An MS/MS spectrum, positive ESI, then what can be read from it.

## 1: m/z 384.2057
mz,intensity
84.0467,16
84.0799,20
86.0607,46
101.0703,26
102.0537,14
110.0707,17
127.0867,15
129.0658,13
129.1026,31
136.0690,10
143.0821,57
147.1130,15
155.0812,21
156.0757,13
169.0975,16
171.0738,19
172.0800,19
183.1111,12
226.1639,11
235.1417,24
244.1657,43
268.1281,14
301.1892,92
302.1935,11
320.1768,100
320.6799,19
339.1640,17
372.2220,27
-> Low-mass fragments fit 156.0757 C6H10N3O2+, 129.1026 C6H13N2O+, 129.0658 C5H9N2O2+, 127.0867 C6H11N2O+, 110.0707 C5H8N3+, 101.0703 C4H9N2O+, 86.0607 C4H8NO+, 84.0799 C5H10N+. Possible markers: 110.0707 (histidine immonium), 84.0799 (lysine or pipecolate immonium). No formula scored well. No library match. RT 1.0 min.

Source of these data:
Species: Sutterella wadsworthensis
Mass spectrometer: maXis
Sample: material: bacterial culture; strain: Sutterella wadsworthensis HGA0223; medium: fecal culture medium with bile salts; extract: methanol; time: 72 h anaerobic incubation; method: polar C18 reverse phase, positive ESI, maXis Q-ToF
Title: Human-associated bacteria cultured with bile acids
